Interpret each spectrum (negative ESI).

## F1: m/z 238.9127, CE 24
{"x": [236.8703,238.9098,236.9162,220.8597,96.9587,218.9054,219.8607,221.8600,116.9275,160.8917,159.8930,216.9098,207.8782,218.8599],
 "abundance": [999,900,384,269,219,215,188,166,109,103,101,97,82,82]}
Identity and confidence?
Likely inorganic or metal-containing ion. The spectrum may be mixed. Retention time: 15.4 min.

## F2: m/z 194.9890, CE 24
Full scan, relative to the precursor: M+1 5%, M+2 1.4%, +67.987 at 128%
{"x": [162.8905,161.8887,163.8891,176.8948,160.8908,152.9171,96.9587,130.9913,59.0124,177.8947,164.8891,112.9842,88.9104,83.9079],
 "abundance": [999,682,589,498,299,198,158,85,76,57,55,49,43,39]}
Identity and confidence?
Likely inorganic or metal-containing ion. Retention time: 15.3 min.

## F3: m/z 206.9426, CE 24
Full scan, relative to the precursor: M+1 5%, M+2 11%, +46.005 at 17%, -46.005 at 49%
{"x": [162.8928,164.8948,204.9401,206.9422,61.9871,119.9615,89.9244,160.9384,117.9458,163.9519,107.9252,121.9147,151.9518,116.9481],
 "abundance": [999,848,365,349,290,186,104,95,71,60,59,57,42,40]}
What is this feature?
Likely inorganic or metal-containing ion. Retention time: 15.3 min.

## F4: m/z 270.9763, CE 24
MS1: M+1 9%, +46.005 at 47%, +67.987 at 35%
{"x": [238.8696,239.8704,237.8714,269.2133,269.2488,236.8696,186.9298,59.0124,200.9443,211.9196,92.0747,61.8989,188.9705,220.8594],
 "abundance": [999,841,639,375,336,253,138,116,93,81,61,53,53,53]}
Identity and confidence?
Likely inorganic or metal-containing ion. Retention time: 15.3 min.

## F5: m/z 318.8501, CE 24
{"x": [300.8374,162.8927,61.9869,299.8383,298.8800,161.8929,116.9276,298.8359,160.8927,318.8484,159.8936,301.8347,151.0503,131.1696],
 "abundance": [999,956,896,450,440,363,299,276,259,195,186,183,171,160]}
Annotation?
Likely inorganic or metal-containing ion. The spectrum may be mixed. Retention time: 15.4 min.

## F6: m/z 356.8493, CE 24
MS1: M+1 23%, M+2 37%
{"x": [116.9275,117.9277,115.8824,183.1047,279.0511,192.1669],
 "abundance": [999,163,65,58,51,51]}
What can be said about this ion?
Likely inorganic or metal-containing ion. Retention time: 15.4 min.

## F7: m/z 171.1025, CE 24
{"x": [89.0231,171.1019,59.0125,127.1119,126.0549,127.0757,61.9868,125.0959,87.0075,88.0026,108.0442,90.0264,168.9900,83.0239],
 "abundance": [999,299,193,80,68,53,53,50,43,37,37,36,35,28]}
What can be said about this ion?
Best ion formula, uncertain: C9H15O3-. The spectrum may be mixed. Retention time: 15.3 min.
Peaks: 59.0125: C2H3O2-; 87.0075: C3H3O3- loss of C6H12; 89.0231: C3H5O3- loss of C6H10; 127.0757: C7H11O2- loss of C2H4O; 127.1119: C8H15O- loss of CO2; 171.1019: precursor

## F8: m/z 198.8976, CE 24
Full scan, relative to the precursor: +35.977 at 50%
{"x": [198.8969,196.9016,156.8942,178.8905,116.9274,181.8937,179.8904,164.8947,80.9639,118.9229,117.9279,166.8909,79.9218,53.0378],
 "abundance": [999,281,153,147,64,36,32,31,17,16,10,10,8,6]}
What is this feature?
Likely inorganic or metal-containing ion. Retention time: 15.4 min.

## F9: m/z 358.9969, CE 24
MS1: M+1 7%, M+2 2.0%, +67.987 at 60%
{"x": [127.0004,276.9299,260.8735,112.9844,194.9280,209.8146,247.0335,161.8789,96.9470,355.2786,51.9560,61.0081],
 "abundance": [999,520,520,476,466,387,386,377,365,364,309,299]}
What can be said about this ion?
Likely inorganic or metal-containing ion. Retention time: 15.3 min.

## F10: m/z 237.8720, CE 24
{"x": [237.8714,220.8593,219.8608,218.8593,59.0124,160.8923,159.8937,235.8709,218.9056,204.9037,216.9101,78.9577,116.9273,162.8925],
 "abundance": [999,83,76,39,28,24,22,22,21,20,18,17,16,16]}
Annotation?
Likely inorganic or metal-containing ion. Retention time: 15.4 min.

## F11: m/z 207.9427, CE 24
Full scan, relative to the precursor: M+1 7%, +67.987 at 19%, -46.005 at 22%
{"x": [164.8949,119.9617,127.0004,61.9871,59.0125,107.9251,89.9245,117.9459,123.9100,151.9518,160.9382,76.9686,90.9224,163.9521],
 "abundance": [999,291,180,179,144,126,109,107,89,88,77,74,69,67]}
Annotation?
Likely inorganic or metal-containing ion. Retention time: 15.3 min.

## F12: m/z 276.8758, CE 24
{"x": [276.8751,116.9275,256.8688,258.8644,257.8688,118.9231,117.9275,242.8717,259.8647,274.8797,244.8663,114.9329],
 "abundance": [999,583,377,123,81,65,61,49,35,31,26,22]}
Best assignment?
Likely inorganic or metal-containing ion. Retention time: 15.3 min.

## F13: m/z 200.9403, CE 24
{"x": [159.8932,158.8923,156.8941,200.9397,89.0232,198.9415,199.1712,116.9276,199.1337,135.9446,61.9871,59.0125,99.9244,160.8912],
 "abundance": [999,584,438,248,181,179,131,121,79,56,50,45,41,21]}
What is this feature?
Likely inorganic or metal-containing ion. The spectrum may be mixed. Retention time: 15.3 min.

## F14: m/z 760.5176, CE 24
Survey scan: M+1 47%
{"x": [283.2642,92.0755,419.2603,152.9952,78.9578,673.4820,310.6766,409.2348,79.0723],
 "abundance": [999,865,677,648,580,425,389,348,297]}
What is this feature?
C40H75NO10P-; most likely C40H76NO10P as [M-H]-. No structure assigned. Likely class: Glycerophospholipids. Retention time: 15.4 min.
Peaks: 78.9578: O3P-; 152.9952: C3H6O5P-; 283.2642: C18H35O2-; 419.2603: C21H40O6P-; 673.4820: C37H70O8P- loss of C3H5NO2

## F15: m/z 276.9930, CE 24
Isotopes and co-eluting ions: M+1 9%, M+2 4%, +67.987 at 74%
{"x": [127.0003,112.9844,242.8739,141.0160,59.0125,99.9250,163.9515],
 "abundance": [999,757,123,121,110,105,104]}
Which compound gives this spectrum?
Likely inorganic or metal-containing ion. This scan alone may not settle the call. Retention time: 15.3 min.

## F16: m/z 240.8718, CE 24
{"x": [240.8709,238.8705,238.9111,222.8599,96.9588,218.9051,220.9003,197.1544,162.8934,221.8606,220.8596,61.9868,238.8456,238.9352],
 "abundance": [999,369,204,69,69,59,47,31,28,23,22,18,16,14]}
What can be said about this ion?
Likely inorganic or metal-containing ion. The spectrum may be mixed. Retention time: 15.4 min.

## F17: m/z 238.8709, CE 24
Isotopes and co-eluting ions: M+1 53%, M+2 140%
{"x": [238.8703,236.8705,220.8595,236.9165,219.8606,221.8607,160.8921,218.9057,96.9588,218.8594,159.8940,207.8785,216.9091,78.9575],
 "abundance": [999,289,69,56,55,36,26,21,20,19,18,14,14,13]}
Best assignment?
Likely inorganic or metal-containing ion. Retention time: 15.4 min.

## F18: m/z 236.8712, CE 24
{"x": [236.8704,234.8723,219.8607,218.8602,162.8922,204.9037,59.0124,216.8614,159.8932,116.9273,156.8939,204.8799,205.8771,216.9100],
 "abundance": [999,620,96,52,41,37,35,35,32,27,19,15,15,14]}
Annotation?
Likely inorganic or metal-containing ion. Retention time: 15.4 min.

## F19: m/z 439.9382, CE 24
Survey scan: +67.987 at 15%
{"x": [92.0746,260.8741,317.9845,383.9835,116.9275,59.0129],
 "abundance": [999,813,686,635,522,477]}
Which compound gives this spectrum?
Likely inorganic or metal-containing ion. Retention time: 15.3 min.

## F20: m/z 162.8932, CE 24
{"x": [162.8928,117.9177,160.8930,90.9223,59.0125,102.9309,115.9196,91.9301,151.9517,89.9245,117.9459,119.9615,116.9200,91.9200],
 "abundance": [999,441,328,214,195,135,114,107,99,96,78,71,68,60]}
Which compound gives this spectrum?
Likely inorganic or metal-containing ion. Retention time: 15.3 min.

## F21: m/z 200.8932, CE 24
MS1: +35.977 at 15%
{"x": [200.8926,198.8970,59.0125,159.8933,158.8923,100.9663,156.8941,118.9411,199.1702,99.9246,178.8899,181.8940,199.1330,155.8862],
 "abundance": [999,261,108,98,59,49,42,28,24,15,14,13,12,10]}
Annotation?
Likely inorganic or metal-containing ion. Retention time: 15.3 min.

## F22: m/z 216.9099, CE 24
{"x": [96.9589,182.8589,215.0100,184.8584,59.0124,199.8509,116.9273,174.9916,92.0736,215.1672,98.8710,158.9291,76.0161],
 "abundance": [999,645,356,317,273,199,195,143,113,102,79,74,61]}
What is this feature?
Likely inorganic or metal-containing ion. The spectrum may be mixed. Retention time: 15.4 min.

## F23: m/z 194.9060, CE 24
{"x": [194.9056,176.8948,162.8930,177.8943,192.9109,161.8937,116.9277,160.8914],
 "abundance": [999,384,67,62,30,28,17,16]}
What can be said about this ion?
Likely inorganic or metal-containing ion. Retention time: 15.4 min.

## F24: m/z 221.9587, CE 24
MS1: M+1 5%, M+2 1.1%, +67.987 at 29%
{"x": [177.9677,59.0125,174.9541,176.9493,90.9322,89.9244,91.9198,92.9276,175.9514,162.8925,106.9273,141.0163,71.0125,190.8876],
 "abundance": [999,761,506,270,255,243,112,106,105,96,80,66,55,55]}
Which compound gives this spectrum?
Likely inorganic or metal-containing ion. Retention time: 15.3 min.

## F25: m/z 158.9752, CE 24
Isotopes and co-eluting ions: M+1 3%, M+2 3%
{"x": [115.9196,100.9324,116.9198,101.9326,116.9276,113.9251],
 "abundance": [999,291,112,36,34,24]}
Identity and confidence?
Likely inorganic or metal-containing ion. Retention time: 15.3 min.

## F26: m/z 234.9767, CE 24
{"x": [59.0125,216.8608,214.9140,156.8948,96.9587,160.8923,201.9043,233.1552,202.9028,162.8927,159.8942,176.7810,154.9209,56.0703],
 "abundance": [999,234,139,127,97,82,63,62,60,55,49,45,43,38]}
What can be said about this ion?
Likely inorganic or metal-containing ion. The spectrum may be mixed. Retention time: 15.4 min.

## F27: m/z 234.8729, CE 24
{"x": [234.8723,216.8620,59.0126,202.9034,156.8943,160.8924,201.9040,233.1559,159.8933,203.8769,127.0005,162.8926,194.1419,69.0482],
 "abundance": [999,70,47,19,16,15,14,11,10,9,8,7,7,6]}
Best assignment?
Likely inorganic or metal-containing ion. Retention time: 15.4 min.

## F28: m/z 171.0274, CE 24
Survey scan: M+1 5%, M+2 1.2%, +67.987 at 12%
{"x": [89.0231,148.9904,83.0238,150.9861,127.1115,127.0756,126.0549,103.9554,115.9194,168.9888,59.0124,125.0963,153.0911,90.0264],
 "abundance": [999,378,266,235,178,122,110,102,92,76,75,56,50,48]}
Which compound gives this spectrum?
No annotation. Retention time: 15.3 min.

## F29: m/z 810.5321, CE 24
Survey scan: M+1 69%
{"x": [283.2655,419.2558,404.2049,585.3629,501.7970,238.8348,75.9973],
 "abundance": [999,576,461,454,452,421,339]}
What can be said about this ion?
C44H77NO10P-; most likely C44H78NO10P as [M-H]-. No structure assigned. Likely class: Glycerophospholipids. This scan alone may not settle the call. Retention time: 15.3 min.
Peaks: 283.2655: C18H35O2-

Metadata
Species: Homo sapiens
Instrument: Thermo Q Exactive Orbitrap
This injection: strain: mobilized peripheral blood CD34+ cells; material: cultured cells; group: mPB-CD34+; chromatography: Reversed phase; ACQUITY UPLC HSS T3 (150 x 2.1mm,1.8um)
Title: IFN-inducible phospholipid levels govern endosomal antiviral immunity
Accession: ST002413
